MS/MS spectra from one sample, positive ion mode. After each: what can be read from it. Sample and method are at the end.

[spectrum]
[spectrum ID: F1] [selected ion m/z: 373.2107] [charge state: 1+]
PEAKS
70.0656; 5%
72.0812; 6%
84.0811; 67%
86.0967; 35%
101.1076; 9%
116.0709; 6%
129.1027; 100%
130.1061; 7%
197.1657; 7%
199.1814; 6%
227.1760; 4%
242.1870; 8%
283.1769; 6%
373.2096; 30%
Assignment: Low-mass fragments fit 129.1027 C6H13N2O+, 116.0709 C5H10NO2+, 101.1076 C5H13N2+, 86.0967 C5H12N+, 84.0811 C5H10N+, 72.0812 C4H10N+. Often a marker: 86.0967 (leucine or isoleucine immonium), 84.0811 (lysine or pipecolate immonium); isomers are possible. Ranked ion formulas (unconfirmed): C14H34N2O7P+ 0.10. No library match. RT 2.0 min.

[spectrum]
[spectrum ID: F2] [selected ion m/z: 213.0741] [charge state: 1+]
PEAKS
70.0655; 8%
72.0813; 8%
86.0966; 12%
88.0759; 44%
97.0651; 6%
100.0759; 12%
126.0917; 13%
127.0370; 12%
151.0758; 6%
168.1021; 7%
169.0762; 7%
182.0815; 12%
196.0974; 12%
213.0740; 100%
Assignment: Low-mass fragments fit 97.0651 C6H9O+, 70.0655 C4H8N+. Often a marker: 70.0655 (proline immonium); isomers are possible. No confident formula. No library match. RT 2.0 min.

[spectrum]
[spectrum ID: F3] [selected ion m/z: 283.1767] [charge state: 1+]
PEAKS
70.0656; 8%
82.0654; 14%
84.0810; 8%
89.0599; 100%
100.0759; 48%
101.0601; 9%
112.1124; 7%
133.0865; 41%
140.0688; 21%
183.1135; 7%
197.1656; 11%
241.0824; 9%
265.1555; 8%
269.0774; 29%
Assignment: Ion formula probably C12H27O7+. A better scan would help confirm this. Estimated probability 0.54. RT 2.0 min.
Annotated peaks: 133.0865 = C6H13O3+ (loss of C6H14O4); 101.0601 = C5H9O2+ (loss of C7H18O5); 89.0599 = C4H9O2+ (loss of C8H18O5)
Ranked candidates for C12H26O7 [M+H]+: 42% Hexaethylene glycol, OCCOCCOCCOCCOCCOCCO; 58% something else

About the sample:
Source: Homo sapiens
Mass spectrometer: Q Exactive
Preparation in this study: Feces extracted with methanol-water (1:1), sulfadimethoxine internal standard; reverse phase C18 LC, Q Exactive, electrospray positive mode.
Sample: treatment: vegan diet; extract: methanol-water (1:1); method: Q Exactive, C18 reverse phase, positive mode; material: feces; material form: aqueous
Data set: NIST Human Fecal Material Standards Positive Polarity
Keywords: Fecal, Stool, Omnivore Fecal Material, Vegan Fecal Material
MassIVE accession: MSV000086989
